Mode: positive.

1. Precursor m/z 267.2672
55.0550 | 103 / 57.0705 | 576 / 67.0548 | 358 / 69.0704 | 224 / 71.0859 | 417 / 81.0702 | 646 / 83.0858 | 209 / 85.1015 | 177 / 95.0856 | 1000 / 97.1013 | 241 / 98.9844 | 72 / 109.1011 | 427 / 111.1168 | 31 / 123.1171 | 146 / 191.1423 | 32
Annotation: Tentatively the lipid FOH 18:2 (C18H34O, [M+H]+). Estimated probability 0.53. Observed at 12.2 min.
Peak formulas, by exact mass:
  m/z 123.1171 C9H15+ (loss of C9H20O)
  m/z 109.1011 C8H13+ (loss of C10H22O)
  m/z 97.1013 C7H13+ (loss of C11H22O)
  m/z 95.0856 C7H11+ (loss of C11H24O)
  m/z 85.1015 C6H13+ (loss of C12H22O)
  m/z 83.0858 C6H11+ (loss of C12H24O)
  m/z 81.0702 C6H9+ (loss of C12H26O)
  m/z 71.0859 C5H11+ (loss of C13H24O)
  m/z 69.0704 C5H9+ (loss of C13H26O)
  m/z 67.0548 C5H7+
  m/z 57.0705 C4H9+
  m/z 55.0550 C4H7+

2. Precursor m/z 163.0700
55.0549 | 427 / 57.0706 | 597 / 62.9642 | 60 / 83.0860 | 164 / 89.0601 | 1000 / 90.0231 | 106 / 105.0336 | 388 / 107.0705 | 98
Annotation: Fragments with one fitting formula: 107.0705 C4H11O3+, 89.0601 C4H9O2+. Possible markers: 89.0601 (polyethylene glycol unit). Formula candidates: C5H11N2O4+ (score 0.29, explains 63%). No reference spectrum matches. Observed at 12.3 min.

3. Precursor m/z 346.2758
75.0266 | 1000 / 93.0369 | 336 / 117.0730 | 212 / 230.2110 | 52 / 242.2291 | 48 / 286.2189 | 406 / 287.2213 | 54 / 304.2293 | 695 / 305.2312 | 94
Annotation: Mass differences fit C3H6 to 304.2293. Formula candidates: C19H40NO2S+ (score 0.20, explains 77%). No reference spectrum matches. Observed at 12.1 min.

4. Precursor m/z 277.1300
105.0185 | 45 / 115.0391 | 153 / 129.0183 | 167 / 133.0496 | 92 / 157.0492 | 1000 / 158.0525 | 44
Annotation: Fragments with one fitting formula: 129.0183 C5H5O4+, 115.0391 C5H7O3+. Formula: undetermined. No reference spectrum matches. Observed at 12.3 min.

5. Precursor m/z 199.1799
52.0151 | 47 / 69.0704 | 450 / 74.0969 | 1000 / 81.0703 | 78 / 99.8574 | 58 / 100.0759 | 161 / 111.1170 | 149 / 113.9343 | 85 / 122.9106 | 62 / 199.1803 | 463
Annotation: Ion formula probably C11H23N2O+. Estimated probability 0.81. Observed at 12.1 min.
Peak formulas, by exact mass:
  m/z 199.1803 C11H23N2O+ (precursor)
  m/z 111.1170 C8H15+ (loss of C3H8N2O)
  m/z 100.0759 C5H10NO+ (loss of C6H13N)
  m/z 81.0703 C6H9+ (loss of C5H14N2O)
  m/z 74.0969 C4H12N+ (loss of C7H11NO)
  m/z 69.0704 C5H9+ (loss of C6H14N2O)
Possible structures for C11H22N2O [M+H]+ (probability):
  N-(2,2,6,6-tetramethylpiperidin-4-yl)acetamide, CC(=O)NC1CC(C)(C)NC(C)(C)C1: 0.14
  3-cyclohexyl-1,1-diethylurea, CCN(CC)C(=O)NC1CCCCC1: 0.05
  other: 0.81

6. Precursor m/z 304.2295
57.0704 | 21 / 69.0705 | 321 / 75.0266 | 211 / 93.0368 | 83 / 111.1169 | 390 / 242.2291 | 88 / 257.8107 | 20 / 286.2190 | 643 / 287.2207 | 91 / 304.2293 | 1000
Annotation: Mass differences fit H2O to 286.2190. Formula candidates: C16H34NO2S+ (score 0.63, explains 73%). The first would be C16H33NO2S as [M+H]+. Assuming C16H34NO2S+: peaks explained: 286.2190 C16H32NOS+, 111.1169 C8H15+, 93.0368 C3H9OS+, 75.0266 C3H7S+, 69.0705 C5H9+. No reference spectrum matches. Observed at 12.1 min.

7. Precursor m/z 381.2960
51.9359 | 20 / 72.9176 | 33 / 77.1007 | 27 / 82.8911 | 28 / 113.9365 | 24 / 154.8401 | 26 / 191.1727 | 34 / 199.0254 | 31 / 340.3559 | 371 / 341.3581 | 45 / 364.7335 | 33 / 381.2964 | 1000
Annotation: Composition C21H42NaO4+; not identified further. This ion alone may not settle the call. Observed at 12.2 min.

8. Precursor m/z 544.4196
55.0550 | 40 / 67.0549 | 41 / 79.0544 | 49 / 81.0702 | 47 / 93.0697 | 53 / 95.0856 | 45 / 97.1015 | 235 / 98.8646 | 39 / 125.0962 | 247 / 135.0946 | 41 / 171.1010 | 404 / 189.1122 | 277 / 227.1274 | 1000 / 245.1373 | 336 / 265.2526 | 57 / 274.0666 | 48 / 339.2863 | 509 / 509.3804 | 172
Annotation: Ion formula probably C30H58NO7+. Observed at 12.1 min.
Peak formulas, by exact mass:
  m/z 265.2526 C18H33O+
  m/z 245.1373 C12H21O5+
  m/z 227.1274 C12H19O4+
  m/z 189.1122 C9H17O4+
  m/z 171.1010 C9H15O3+
  m/z 125.0962 C8H13O+
  m/z 97.1015 C7H13+
  m/z 95.0856 C7H11+
  m/z 93.0697 C7H9+
  m/z 81.0702 C6H9+
  m/z 79.0544 C6H7+
  m/z 67.0549 C5H7+

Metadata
The study covers: Bacteria, Fungi
Mass spectrometer: Q Exactive Plus
Sample: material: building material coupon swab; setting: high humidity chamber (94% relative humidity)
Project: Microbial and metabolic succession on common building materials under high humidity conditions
Keywords: metabolomics, built environment
Repository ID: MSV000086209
